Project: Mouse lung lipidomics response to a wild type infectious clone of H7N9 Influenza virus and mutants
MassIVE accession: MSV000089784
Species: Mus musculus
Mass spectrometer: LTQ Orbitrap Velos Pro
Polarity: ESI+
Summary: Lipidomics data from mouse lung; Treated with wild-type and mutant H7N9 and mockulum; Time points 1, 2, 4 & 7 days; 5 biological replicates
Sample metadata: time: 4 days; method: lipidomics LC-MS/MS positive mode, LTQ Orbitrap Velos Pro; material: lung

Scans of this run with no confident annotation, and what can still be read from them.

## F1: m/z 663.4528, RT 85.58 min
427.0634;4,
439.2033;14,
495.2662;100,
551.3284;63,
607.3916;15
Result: [M+H]+ of C42H63O4P, probably Tris(2,4-di-tert-butylphenyl)phosphate, CC(C)(C)c1ccc(OP(=O)(Oc2ccc(C(C)(C)C)cc2C(C)(C)C)Oc2ccc(C(C)(C)C)cc2C(C)(C)C)c(C(C)(C)C)c1. Confidence 0.80.
Assigned peaks: 607.3916: C38H56O4P+ loss of C4H8; 551.3284: C34H48O4P+; 495.2662: C30H40O4P+; 439.2033: C26H32O4P+
Possible structures for C42H63O4P [M+H]+ (probability): Tris(2,4-di-tert-butylphenyl)phosphate, CC(C)(C)c1ccc(OP(=O)(Oc2ccc(C(C)(C)C)cc2C(C)(C)C)Oc2ccc(C(C)(C)C)cc2C(C)(C)C)c(C(C)(C)C)c1 0.80; tris(3,5-ditert-butylphenyl) phosphate, CC(C)(C)c1cc(OP(=O)(Oc2cc(C(C)(C)C)cc(C(C)(C)C)c2)Oc2cc(C(C)(C)C)cc(C(C)(C)C)c2)cc(C(C)(C)C)c1 0.04; other 0.16

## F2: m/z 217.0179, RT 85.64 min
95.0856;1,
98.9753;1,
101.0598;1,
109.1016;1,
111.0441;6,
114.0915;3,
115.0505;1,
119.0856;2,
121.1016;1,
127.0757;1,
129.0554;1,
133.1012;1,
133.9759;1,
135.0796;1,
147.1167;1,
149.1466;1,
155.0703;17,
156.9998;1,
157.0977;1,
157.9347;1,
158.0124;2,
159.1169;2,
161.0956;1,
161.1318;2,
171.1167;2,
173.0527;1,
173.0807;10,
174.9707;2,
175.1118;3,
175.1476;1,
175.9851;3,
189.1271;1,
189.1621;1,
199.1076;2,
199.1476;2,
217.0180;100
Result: Small ions: 111.0441 C6H7O2+.

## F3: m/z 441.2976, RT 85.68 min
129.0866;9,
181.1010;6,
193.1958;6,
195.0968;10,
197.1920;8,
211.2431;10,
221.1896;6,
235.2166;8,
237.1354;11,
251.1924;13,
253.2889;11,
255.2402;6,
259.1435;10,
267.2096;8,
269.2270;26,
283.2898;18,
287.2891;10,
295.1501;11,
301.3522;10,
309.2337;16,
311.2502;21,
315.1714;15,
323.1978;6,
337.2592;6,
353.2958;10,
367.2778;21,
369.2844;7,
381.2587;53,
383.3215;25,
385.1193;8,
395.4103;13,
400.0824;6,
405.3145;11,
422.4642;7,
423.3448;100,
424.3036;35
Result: Ion formula probably C26H42NaO4+. This ion alone may not settle the call.

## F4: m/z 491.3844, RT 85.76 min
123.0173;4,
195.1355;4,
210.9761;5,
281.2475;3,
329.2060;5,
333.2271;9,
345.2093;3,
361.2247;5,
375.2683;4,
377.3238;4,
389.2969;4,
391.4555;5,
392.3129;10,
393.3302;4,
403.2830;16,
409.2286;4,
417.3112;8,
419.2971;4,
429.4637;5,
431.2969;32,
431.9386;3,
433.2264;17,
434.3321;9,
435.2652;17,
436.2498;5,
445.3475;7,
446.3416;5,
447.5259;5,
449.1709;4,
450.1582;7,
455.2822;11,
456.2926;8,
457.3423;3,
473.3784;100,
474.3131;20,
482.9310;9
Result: Ion formula probably C29H51N2O4+.

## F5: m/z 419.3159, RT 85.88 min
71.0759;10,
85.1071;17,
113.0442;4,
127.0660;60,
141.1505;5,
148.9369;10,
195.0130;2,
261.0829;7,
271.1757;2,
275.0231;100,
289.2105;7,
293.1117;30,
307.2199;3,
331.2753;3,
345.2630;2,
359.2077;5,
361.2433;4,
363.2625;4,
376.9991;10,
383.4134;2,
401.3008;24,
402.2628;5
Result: Ion formula probably C26H43O4+. This scan alone may not settle the call. Much of the strong signal is not assigned to this ion.

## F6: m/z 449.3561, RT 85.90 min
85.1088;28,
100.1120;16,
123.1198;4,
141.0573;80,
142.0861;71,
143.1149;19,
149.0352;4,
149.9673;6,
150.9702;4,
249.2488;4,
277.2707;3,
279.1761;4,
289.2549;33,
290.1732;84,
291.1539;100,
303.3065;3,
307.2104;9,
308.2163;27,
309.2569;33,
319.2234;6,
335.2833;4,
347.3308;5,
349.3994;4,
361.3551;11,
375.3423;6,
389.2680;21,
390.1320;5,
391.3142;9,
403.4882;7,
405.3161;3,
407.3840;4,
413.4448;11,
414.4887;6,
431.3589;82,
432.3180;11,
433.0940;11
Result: Small ions: 142.0861 C7H12NO2+, 100.1120 C6H14N+.

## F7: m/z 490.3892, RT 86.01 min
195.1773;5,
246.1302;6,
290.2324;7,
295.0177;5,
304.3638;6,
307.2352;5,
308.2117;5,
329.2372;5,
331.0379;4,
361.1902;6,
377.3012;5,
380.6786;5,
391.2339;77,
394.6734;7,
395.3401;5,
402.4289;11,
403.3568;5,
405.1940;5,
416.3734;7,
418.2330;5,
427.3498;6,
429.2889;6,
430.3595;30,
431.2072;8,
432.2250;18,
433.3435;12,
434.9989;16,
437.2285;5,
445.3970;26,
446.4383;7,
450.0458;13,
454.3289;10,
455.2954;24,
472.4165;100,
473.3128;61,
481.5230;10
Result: Ion formula probably C30H52NO4+. Much of the strong signal is not assigned to this ion.

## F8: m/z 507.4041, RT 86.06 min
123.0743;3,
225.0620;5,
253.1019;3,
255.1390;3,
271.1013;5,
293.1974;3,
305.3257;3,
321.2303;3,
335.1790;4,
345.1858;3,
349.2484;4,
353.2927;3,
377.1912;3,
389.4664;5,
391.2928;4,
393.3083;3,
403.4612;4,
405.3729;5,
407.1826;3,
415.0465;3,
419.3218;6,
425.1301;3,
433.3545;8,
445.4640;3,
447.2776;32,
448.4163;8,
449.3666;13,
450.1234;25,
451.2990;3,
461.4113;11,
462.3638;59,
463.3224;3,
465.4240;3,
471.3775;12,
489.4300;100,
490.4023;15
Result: Ion formula probably C31H55O5+. This scan alone may not settle the call. Much of the strong signal is not assigned to this ion.

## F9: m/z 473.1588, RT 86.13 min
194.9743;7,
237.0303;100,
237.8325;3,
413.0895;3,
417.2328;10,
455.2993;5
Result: Unknown.

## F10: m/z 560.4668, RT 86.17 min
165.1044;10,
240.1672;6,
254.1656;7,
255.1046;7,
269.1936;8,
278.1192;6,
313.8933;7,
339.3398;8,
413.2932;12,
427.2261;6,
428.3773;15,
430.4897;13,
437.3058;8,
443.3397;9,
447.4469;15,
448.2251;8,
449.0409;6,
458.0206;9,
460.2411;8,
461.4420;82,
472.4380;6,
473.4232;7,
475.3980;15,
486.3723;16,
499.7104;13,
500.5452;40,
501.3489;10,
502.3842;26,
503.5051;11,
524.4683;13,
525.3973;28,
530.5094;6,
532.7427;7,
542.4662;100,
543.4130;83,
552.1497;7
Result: The ion is C35H62NO4+. This scan alone may not settle the call.

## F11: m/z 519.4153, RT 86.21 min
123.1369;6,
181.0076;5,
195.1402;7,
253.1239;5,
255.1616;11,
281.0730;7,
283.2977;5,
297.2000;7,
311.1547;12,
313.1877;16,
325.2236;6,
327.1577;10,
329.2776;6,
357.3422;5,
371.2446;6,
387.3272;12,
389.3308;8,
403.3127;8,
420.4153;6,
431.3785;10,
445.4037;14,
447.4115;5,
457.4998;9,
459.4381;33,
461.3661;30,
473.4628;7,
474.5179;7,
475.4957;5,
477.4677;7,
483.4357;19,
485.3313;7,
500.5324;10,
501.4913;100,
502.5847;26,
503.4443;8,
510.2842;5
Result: Ion formula probably C31H55N2O4+. This scan alone may not settle the call. Much of the strong signal is not assigned to this ion.

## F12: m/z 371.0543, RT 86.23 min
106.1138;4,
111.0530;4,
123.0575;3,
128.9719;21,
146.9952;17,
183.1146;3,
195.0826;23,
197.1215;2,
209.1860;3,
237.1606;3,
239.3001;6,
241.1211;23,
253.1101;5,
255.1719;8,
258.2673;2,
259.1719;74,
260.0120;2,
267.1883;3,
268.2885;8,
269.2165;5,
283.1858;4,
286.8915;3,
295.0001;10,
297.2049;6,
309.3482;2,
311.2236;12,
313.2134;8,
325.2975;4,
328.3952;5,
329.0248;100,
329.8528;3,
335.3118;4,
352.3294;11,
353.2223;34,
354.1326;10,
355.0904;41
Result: Reads as metal adduct ion. This scan alone may not settle the call. Confidence 0.76.

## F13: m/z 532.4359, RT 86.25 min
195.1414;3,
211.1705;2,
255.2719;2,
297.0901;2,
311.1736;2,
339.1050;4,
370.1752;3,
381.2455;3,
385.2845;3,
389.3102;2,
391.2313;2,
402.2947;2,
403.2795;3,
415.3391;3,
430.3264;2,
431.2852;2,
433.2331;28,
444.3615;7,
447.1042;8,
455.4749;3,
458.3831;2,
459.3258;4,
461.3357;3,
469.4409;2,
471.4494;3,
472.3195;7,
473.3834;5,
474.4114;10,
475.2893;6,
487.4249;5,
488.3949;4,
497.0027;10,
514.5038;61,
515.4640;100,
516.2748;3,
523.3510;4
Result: Ion formula probably C33H58NO4+. This scan alone may not settle the call. Much of the strong signal is not assigned to this ion.

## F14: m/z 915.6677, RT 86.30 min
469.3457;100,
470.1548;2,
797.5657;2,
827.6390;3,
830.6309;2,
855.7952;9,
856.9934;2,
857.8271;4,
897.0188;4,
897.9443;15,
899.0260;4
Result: Ion formula probably C56H92NaO8+. Confidence 0.54.

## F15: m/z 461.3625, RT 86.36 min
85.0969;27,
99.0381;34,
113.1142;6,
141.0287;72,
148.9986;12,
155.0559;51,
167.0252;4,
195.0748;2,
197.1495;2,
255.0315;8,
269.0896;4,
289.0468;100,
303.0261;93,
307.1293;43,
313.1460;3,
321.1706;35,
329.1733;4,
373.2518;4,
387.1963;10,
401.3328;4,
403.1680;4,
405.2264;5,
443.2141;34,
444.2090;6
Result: The ion is C29H49O4+. This scan alone may not settle the call. Much of the strong signal is not assigned to this ion.
